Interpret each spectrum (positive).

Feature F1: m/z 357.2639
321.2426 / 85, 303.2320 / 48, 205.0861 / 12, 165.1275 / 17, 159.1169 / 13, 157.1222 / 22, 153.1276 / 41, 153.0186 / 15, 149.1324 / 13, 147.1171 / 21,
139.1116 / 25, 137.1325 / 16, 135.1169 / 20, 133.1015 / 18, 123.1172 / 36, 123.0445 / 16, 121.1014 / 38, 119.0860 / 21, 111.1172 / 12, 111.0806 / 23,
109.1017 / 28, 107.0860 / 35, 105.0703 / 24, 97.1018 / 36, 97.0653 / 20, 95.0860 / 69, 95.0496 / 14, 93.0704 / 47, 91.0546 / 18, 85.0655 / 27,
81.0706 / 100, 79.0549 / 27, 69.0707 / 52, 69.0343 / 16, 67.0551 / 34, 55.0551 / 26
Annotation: Ion C20H37O5+, likely [M+H]+ of C20H36O5; structure open. Confidence 0.75. CE 27.5.
Fragment ions: 321.2426 = C20H33O3+ (2 H2O lost) | 303.2320 = C20H31O2+ (3 H2O lost) | 165.1275 = C11H17O+ (C9H20O4 lost) | 159.1169 = C12H15+ (C8H22O5 lost) | 157.1222 = C9H17O2+ | 153.1276 = C10H17O+ | 149.1324 = C11H17+ | 147.1171 = C11H15+ | 139.1116 = C9H15O+ | 137.1325 = C10H17+ | 135.1169 = C10H15+ | 133.1015 = C10H13+ | 123.1172 = C9H15+ | 123.0445 = C7H7O2+ | 121.1014 = C9H13+ | 119.0860 = C9H11+ | 111.1172 = C8H15+ | 111.0806 = C7H11O+ | 109.1017 = C8H13+ | 107.0860 = C8H11+ | 105.0703 = C8H9+ | 97.1018 = C7H13+ | 97.0653 = C6H9O+ | 95.0860 = C7H11+ | 95.0496 = C6H7O+ | 93.0704 = C7H9+ | 91.0546 = C7H7+ | 85.0655 = C5H9O+ | 81.0706 = C6H9+ | 79.0549 = C6H7+ | 69.0707 = C5H9+ | 69.0343 = C4H5O+ | 67.0551 = C5H7+ | 55.0551 = C4H7+

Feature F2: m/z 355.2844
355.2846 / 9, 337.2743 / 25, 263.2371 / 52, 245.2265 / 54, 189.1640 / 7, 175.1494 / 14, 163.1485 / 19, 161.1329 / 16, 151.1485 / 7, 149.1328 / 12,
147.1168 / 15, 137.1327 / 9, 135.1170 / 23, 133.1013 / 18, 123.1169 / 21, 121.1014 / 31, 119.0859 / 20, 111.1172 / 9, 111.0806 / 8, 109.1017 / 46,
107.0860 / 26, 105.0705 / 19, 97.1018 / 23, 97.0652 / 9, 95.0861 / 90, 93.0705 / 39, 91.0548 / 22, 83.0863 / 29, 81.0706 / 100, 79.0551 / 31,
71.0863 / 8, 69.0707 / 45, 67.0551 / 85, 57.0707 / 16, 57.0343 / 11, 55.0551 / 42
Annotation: Ion C21H39O4+, likely [M+H]+ of C21H38O4; structure open. Confidence 0.97. CE 27.5.
Fragment ions: 355.2846 = C21H39O4+ precursor | 337.2743 = C21H37O3+ (H2O lost) | 263.2371 = C18H31O+ (C3H8O3 lost) | 245.2265 = C18H29+ (C3H10O4 lost) | 189.1640 = C14H21+ (C7H18O4 lost) | 175.1494 = C13H19+ (C8H20O4 lost) | 163.1485 = C12H19+ (C9H20O4 lost) | 161.1329 = C12H17+ (C9H22O4 lost) | 151.1485 = C11H19+ | 149.1328 = C11H17+ | 147.1168 = C11H15+ | 137.1327 = C10H17+ | 135.1170 = C10H15+ | 133.1013 = C10H13+ | 123.1169 = C9H15+ | 121.1014 = C9H13+ | 119.0859 = C9H11+ | 111.1172 = C8H15+ | 111.0806 = C7H11O+ | 109.1017 = C8H13+ | 107.0860 = C8H11+ | 105.0705 = C8H9+ | 97.1018 = C7H13+ | 97.0652 = C6H9O+ | 95.0861 = C7H11+ | 93.0705 = C7H9+ | 91.0548 = C7H7+ | 83.0863 = C6H11+ | 81.0706 = C6H9+ | 79.0551 = C6H7+ | 71.0863 = C5H11+ | 69.0707 = C5H9+ | 67.0551 = C5H7+ | 57.0707 = C4H9+ | 57.0343 = C3H5O+ | 55.0551 = C4H7+

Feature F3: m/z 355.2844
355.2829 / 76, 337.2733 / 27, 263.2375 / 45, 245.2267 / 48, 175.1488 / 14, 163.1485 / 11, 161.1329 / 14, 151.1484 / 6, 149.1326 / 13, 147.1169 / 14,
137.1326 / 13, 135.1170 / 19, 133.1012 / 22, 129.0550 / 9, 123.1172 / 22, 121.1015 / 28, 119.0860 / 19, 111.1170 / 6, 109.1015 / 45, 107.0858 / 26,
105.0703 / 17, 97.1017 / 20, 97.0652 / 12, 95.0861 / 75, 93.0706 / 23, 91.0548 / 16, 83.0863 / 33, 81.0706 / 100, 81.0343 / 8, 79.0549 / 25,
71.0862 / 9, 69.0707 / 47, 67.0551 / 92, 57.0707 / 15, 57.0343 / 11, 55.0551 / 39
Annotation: Ion C21H39O4+, likely [M+H]+ of C21H38O4; structure open. Confidence 0.96. CE 27.5.
Fragment ions: 355.2829 = C21H39O4+ precursor | 337.2733 = C21H37O3+ (H2O lost) | 263.2375 = C18H31O+ (C3H8O3 lost) | 245.2267 = C18H29+ (C3H10O4 lost) | 175.1488 = C13H19+ (C8H20O4 lost) | 163.1485 = C12H19+ (C9H20O4 lost) | 161.1329 = C12H17+ (C9H22O4 lost) | 151.1484 = C11H19+ | 149.1326 = C11H17+ | 147.1169 = C11H15+ | 137.1326 = C10H17+ | 135.1170 = C10H15+ | 133.1012 = C10H13+ | 129.0550 = C6H9O3+ | 123.1172 = C9H15+ | 121.1015 = C9H13+ | 119.0860 = C9H11+ | 111.1170 = C8H15+ | 109.1015 = C8H13+ | 107.0858 = C8H11+ | 105.0703 = C8H9+ | 97.1017 = C7H13+ | 97.0652 = C6H9O+ | 95.0861 = C7H11+ | 93.0706 = C7H9+ | 91.0548 = C7H7+ | 83.0863 = C6H11+ | 81.0706 = C6H9+ | 81.0343 = C5H5O+ | 79.0549 = C6H7+ | 71.0862 = C5H11+ | 69.0707 = C5H9+ | 67.0551 = C5H7+ | 57.0707 = C4H9+ | 57.0343 = C3H5O+ | 55.0551 = C4H7+

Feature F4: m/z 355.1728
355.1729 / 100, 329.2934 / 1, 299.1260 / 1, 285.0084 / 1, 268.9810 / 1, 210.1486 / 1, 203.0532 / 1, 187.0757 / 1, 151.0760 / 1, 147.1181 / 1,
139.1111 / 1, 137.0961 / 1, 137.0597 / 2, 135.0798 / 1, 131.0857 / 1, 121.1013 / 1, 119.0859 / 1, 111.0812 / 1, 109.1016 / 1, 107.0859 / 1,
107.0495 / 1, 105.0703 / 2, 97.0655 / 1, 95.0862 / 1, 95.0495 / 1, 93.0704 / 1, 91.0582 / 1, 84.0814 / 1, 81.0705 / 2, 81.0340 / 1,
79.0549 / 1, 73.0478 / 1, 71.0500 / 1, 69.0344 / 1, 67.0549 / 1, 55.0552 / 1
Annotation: Low-mass fragments fit 151.0760 C9H11O2+, 137.0961 C9H13O+, 131.0857 C10H11+, 121.1013 C9H13+, 119.0859 C9H11+, 109.1016 C8H13+, 107.0859 C8H11+, 107.0495 C7H7O+, 105.0703 C8H9+, 97.0655 C6H9O+, 95.0862 C7H11+, 95.0495 C6H7O+, 93.0704 C7H9+, 84.0814 C5H10N+, 81.0705 C6H9+, 81.0340 C5H5O+. CE 27.5.

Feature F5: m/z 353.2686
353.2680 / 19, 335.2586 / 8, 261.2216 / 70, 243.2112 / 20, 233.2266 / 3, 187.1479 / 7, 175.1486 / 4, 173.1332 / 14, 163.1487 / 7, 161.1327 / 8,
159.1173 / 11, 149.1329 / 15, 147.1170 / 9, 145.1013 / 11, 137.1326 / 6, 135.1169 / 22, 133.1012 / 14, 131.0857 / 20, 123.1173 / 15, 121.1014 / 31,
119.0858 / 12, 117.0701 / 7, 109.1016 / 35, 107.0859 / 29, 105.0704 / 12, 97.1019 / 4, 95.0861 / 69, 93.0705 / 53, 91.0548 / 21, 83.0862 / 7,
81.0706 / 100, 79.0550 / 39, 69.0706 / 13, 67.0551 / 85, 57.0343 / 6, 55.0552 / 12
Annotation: A weak lead: MG 18:3, C21H36O4, [M+H]+. Confidence 0.57. CE 27.5.
Fragment ions: 353.2680 = C21H37O4+ precursor | 335.2586 = C21H35O3+ (H2O lost) | 261.2216 = C18H29O+ (C3H8O3 lost) | 243.2112 = C18H27+ (C3H10O4 lost) | 187.1479 = C14H19+ (C7H18O4 lost) | 175.1486 = C13H19+ (C8H18O4 lost) | 173.1332 = C13H17+ (C8H20O4 lost) | 163.1487 = C12H19+ (C9H18O4 lost) | 161.1327 = C12H17+ (C9H20O4 lost) | 159.1173 = C12H15+ (C9H22O4 lost) | 149.1329 = C11H17+ | 147.1170 = C11H15+ | 145.1013 = C11H13+ | 137.1326 = C10H17+ | 135.1169 = C10H15+ | 133.1012 = C10H13+ | 131.0857 = C10H11+ | 123.1173 = C9H15+ | 121.1014 = C9H13+ | 119.0858 = C9H11+ | 117.0701 = C9H9+ | 109.1016 = C8H13+ | 107.0859 = C8H11+ | 105.0704 = C8H9+ | 97.1019 = C7H13+ | 95.0861 = C7H11+ | 93.0705 = C7H9+ | 91.0548 = C7H7+ | 83.0862 = C6H11+ | 81.0706 = C6H9+ | 79.0550 = C6H7+ | 69.0706 = C5H9+ | 67.0551 = C5H7+ | 57.0343 = C3H5O+ | 55.0552 = C4H7+

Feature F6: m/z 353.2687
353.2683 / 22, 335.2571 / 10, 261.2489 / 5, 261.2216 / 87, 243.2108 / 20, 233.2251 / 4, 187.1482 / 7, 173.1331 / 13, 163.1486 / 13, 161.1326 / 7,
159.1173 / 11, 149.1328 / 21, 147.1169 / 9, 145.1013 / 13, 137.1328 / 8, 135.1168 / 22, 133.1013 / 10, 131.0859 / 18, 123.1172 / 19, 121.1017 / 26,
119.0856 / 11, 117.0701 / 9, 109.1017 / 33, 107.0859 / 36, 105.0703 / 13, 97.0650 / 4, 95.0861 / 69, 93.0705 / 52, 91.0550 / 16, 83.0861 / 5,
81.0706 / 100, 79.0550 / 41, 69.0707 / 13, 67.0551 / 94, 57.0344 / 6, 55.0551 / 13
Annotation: A weak lead: MG 18:3, C21H36O4, [M+H]+. Confidence 0.57. CE 27.5.
Fragment ions: 353.2683 = C21H37O4+ precursor | 261.2216 = C18H29O+ (C3H8O3 lost) | 243.2108 = C18H27+ (C3H10O4 lost) | 187.1482 = C14H19+ (C7H18O4 lost) | 173.1331 = C13H17+ (C8H20O4 lost) | 163.1486 = C12H19+ (C9H18O4 lost) | 161.1326 = C12H17+ (C9H20O4 lost) | 159.1173 = C12H15+ (C9H22O4 lost) | 149.1328 = C11H17+ | 147.1169 = C11H15+ | 145.1013 = C11H13+ | 137.1328 = C10H17+ | 135.1168 = C10H15+ | 133.1013 = C10H13+ | 131.0859 = C10H11+ | 123.1172 = C9H15+ | 121.1017 = C9H13+ | 119.0856 = C9H11+ | 117.0701 = C9H9+ | 109.1017 = C8H13+ | 107.0859 = C8H11+ | 105.0703 = C8H9+ | 97.0650 = C6H9O+ | 95.0861 = C7H11+ | 93.0705 = C7H9+ | 91.0550 = C7H7+ | 83.0861 = C6H11+ | 81.0706 = C6H9+ | 79.0550 = C6H7+ | 69.0707 = C5H9+ | 67.0551 = C5H7+ | 57.0344 = C3H5O+ | 55.0551 = C4H7+

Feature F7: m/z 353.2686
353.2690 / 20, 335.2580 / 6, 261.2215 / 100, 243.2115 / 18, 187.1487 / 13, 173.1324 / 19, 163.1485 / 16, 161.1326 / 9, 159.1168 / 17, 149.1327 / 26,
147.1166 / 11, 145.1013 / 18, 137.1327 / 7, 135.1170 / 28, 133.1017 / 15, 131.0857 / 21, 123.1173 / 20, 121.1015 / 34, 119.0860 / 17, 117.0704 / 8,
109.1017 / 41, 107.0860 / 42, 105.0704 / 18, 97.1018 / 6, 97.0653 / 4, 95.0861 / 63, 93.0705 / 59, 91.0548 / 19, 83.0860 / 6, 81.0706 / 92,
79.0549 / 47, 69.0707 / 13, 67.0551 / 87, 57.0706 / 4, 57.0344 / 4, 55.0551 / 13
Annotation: A weak lead: MG 18:3, C21H36O4, [M+H]+. Confidence 0.57. CE 27.5.
Fragment ions: 353.2690 = C21H37O4+ precursor | 335.2580 = C21H35O3+ (H2O lost) | 261.2215 = C18H29O+ (C3H8O3 lost) | 243.2115 = C18H27+ (C3H10O4 lost) | 187.1487 = C14H19+ (C7H18O4 lost) | 173.1324 = C13H17+ (C8H20O4 lost) | 163.1485 = C12H19+ (C9H18O4 lost) | 161.1326 = C12H17+ (C9H20O4 lost) | 159.1168 = C12H15+ (C9H22O4 lost) | 149.1327 = C11H17+ | 147.1166 = C11H15+ | 145.1013 = C11H13+ | 137.1327 = C10H17+ | 135.1170 = C10H15+ | 133.1017 = C10H13+ | 131.0857 = C10H11+ | 123.1173 = C9H15+ | 121.1015 = C9H13+ | 119.0860 = C9H11+ | 117.0704 = C9H9+ | 109.1017 = C8H13+ | 107.0860 = C8H11+ | 105.0704 = C8H9+ | 97.1018 = C7H13+ | 95.0861 = C7H11+ | 93.0705 = C7H9+ | 91.0548 = C7H7+ | 83.0860 = C6H11+ | 81.0706 = C6H9+ | 79.0549 = C6H7+ | 69.0707 = C5H9+ | 67.0551 = C5H7+ | 57.0706 = C4H9+ | 57.0344 = C3H5O+ | 55.0551 = C4H7+

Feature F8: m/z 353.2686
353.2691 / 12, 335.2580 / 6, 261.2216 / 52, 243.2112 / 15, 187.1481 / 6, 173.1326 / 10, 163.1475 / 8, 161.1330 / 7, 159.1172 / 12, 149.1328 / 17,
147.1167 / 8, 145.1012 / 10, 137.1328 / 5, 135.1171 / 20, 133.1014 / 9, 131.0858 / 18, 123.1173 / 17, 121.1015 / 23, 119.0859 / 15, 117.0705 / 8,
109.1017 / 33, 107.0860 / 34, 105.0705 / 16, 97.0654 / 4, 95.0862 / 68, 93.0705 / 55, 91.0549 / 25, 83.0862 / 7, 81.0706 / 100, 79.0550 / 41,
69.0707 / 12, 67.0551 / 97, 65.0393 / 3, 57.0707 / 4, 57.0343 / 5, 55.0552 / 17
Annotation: A weak lead: MG 18:3, C21H36O4, [M+H]+. Confidence 0.57. CE 27.5.
Fragment ions: 353.2691 = C21H37O4+ precursor | 335.2580 = C21H35O3+ (H2O lost) | 261.2216 = C18H29O+ (C3H8O3 lost) | 243.2112 = C18H27+ (C3H10O4 lost) | 187.1481 = C14H19+ (C7H18O4 lost) | 173.1326 = C13H17+ (C8H20O4 lost) | 163.1475 = C12H19+ (C9H18O4 lost) | 161.1330 = C12H17+ (C9H20O4 lost) | 159.1172 = C12H15+ (C9H22O4 lost) | 149.1328 = C11H17+ | 147.1167 = C11H15+ | 145.1012 = C11H13+ | 137.1328 = C10H17+ | 135.1171 = C10H15+ | 133.1014 = C10H13+ | 131.0858 = C10H11+ | 123.1173 = C9H15+ | 121.1015 = C9H13+ | 119.0859 = C9H11+ | 117.0705 = C9H9+ | 109.1017 = C8H13+ | 107.0860 = C8H11+ | 105.0705 = C8H9+ | 95.0862 = C7H11+ | 93.0705 = C7H9+ | 91.0549 = C7H7+ | 83.0862 = C6H11+ | 81.0706 = C6H9+ | 79.0550 = C6H7+ | 69.0707 = C5H9+ | 67.0551 = C5H7+ | 57.0707 = C4H9+ | 57.0343 = C3H5O+ | 55.0552 = C4H7+

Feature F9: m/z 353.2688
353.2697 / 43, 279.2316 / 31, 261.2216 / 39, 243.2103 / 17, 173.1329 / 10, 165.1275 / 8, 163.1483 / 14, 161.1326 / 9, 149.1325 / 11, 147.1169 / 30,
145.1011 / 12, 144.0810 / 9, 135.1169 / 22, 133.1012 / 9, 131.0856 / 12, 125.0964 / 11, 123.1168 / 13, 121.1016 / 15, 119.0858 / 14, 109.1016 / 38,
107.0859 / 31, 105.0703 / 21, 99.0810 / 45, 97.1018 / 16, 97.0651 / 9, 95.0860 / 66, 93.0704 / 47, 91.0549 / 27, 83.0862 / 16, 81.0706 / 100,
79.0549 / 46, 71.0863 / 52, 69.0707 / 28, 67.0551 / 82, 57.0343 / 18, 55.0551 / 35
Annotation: A weak lead: MG 18:3, C21H36O4, [M+H]+. Confidence 0.56. CE 27.5.
Fragment ions: 353.2697 = C21H37O4+ precursor | 279.2316 = C18H31O2+ (C3H6O2 lost) | 261.2216 = C18H29O+ (C3H8O3 lost) | 243.2103 = C18H27+ (C3H10O4 lost) | 173.1329 = C13H17+ (C8H20O4 lost) | 165.1275 = C11H17O+ (C10H20O3 lost) | 163.1483 = C12H19+ (C9H18O4 lost) | 161.1326 = C12H17+ (C9H20O4 lost) | 149.1325 = C11H17+ | 147.1169 = C11H15+ | 145.1011 = C11H13+ | 135.1169 = C10H15+ | 133.1012 = C10H13+ | 131.0856 = C10H11+ | 125.0964 = C8H13O+ | 123.1168 = C9H15+ | 121.1016 = C9H13+ | 119.0858 = C9H11+ | 109.1016 = C8H13+ | 107.0859 = C8H11+ | 105.0703 = C8H9+ | 99.0810 = C6H11O+ | 97.1018 = C7H13+ | 97.0651 = C6H9O+ | 95.0860 = C7H11+ | 93.0704 = C7H9+ | 91.0549 = C7H7+ | 83.0862 = C6H11+ | 81.0706 = C6H9+ | 79.0549 = C6H7+ | 71.0863 = C5H11+ | 69.0707 = C5H9+ | 67.0551 = C5H7+ | 57.0343 = C3H5O+ | 55.0551 = C4H7+

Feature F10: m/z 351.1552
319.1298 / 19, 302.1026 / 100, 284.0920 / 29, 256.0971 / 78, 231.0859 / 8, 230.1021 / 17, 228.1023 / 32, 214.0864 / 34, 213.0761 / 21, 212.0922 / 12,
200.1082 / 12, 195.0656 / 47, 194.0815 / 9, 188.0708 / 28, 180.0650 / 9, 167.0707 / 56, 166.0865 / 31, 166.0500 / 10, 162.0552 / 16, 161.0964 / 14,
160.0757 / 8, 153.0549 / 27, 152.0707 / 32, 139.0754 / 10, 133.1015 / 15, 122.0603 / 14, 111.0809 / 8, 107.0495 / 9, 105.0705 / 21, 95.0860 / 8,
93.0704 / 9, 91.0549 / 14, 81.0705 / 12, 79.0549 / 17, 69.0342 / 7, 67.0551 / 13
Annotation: Ion C17H23N2O6+, likely [M+H]+ of C17H22N2O6; structure open. Confidence 0.74. CE 27.5.
Fragment ions: 319.1298 = C16H19N2O5+ (CH4O lost) | 302.1026 = C16H16NO5+ (CH7NO lost) | 284.0920 = C16H14NO4+ (CH9NO2 lost) | 256.0971 = C15H14NO3+ (C2H9NO3 lost) | 231.0859 = C10H15O6+ (C7H8N2 lost) | 230.1021 = C10H16NO5+ (C7H7NO lost) | 228.1023 = C14H14NO2+ (C3H9NO4 lost) | 214.0864 = C13H12NO2+ (C4H11NO4 lost) | 213.0761 = C10H13O5+ (C7H10N2O lost) | 212.0922 = C10H14NO4+ (C7H9NO2 lost) | 200.1082 = C13H14NO+ (C4H9NO5 lost) | 195.0656 = C10H11O4+ (C7H12N2O2 lost) | 194.0815 = C10H12NO3+ (C7H11NO3 lost) | 188.0708 = C11H10NO2+ (C6H13NO4 lost) | 180.0650 = C9H10NO3+ (C8H13NO3 lost) | 167.0707 = C9H11O3+ (C8H12N2O3 lost) | 166.0865 = C9H12NO2+ (C8H11NO4 lost) | 166.0500 = C8H8NO3+ (C9H15NO3 lost) | 162.0552 = C9H8NO2+ (C8H15NO4 lost) | 161.0964 = C11H13O+ (C6H10N2O5 lost) | 160.0757 = C10H10NO+ (C7H13NO5 lost) | 153.0549 = C8H9O3+ (C9H14N2O3 lost) | 152.0707 = C8H10NO2+ (C9H13NO4 lost) | 139.0754 = C8H11O2+ | 133.1015 = C10H13+ | 122.0603 = C7H8NO+ | 111.0809 = C7H11O+ | 107.0495 = C7H7O+ | 105.0705 = C8H9+ | 95.0860 = C7H11+ | 93.0704 = C7H9+ | 91.0549 = C7H7+ | 81.0705 = C6H9+ | 79.0549 = C6H7+ | 69.0342 = C4H5O+ | 67.0551 = C5H7+

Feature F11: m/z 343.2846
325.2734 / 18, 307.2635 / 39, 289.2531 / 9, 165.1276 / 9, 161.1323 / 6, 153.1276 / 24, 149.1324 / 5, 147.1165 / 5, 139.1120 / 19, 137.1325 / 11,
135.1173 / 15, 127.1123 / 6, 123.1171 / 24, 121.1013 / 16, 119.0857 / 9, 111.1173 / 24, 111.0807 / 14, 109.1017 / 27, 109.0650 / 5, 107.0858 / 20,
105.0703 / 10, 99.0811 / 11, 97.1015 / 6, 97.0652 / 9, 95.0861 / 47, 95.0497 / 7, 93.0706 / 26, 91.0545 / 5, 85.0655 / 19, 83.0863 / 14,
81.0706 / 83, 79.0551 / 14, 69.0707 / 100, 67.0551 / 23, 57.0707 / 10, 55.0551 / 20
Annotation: Ion C20H39O4+, likely [M+H]+ of C20H38O4; structure open. Confidence 0.77. CE 27.5.
Fragment ions: 325.2734 = C20H37O3+ (H2O lost) | 307.2635 = C20H35O2+ (2 H2O lost) | 289.2531 = C20H33O+ (3 H2O lost) | 165.1276 = C11H17O+ (C9H22O3 lost) | 161.1323 = C12H17+ (C8H22O4 lost) | 153.1276 = C10H17O+ (C10H22O3 lost) | 149.1324 = C11H17+ (C9H22O4 lost) | 147.1165 = C11H15+ (C9H24O4 lost) | 139.1120 = C9H15O+ | 137.1325 = C10H17+ | 135.1173 = C10H15+ | 127.1123 = C8H15O+ | 123.1171 = C9H15+ | 121.1013 = C9H13+ | 119.0857 = C9H11+ | 111.1173 = C8H15+ | 111.0807 = C7H11O+ | 109.1017 = C8H13+ | 109.0650 = C7H9O+ | 107.0858 = C8H11+ | 105.0703 = C8H9+ | 99.0811 = C6H11O+ | 97.1015 = C7H13+ | 97.0652 = C6H9O+ | 95.0861 = C7H11+ | 95.0497 = C6H7O+ | 93.0706 = C7H9+ | 91.0545 = C7H7+ | 85.0655 = C5H9O+ | 83.0863 = C6H11+ | 81.0706 = C6H9+ | 79.0551 = C6H7+ | 69.0707 = C5H9+ | 67.0551 = C5H7+ | 57.0707 = C4H9+ | 55.0551 = C4H7+

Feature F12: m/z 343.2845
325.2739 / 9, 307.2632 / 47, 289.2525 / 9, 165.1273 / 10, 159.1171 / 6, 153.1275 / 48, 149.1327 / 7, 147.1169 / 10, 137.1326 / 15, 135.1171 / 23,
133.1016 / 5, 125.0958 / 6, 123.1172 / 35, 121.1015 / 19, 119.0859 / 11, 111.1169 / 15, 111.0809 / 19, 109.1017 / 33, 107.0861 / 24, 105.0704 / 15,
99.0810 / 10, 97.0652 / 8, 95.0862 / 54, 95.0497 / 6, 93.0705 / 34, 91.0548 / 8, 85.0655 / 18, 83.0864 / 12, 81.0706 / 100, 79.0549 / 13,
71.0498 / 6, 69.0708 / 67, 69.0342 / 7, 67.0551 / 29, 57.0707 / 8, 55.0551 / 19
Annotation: Ion C20H39O4+, likely [M+H]+ of C20H38O4; structure open. Confidence 0.77. CE 27.5.
Fragment ions: 325.2739 = C20H37O3+ (H2O lost) | 307.2632 = C20H35O2+ (2 H2O lost) | 289.2525 = C20H33O+ (3 H2O lost) | 165.1273 = C11H17O+ (C9H22O3 lost) | 159.1171 = C12H15+ (C8H24O4 lost) | 153.1275 = C10H17O+ (C10H22O3 lost) | 149.1327 = C11H17+ (C9H22O4 lost) | 147.1169 = C11H15+ (C9H24O4 lost) | 137.1326 = C10H17+ | 135.1171 = C10H15+ | 133.1016 = C10H13+ | 125.0958 = C8H13O+ | 123.1172 = C9H15+ | 121.1015 = C9H13+ | 119.0859 = C9H11+ | 111.1169 = C8H15+ | 111.0809 = C7H11O+ | 109.1017 = C8H13+ | 107.0861 = C8H11+ | 105.0704 = C8H9+ | 99.0810 = C6H11O+ | 97.0652 = C6H9O+ | 95.0862 = C7H11+ | 95.0497 = C6H7O+ | 93.0705 = C7H9+ | 91.0548 = C7H7+ | 85.0655 = C5H9O+ | 83.0864 = C6H11+ | 81.0706 = C6H9+ | 79.0549 = C6H7+ | 71.0498 = C4H7O+ | 69.0708 = C5H9+ | 69.0342 = C4H5O+ | 67.0551 = C5H7+ | 57.0707 = C4H9+ | 55.0551 = C4H7+

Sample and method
Source given for the study: Toxicodendron succedaneum
Mass spectrometer: Q Exactive
Title: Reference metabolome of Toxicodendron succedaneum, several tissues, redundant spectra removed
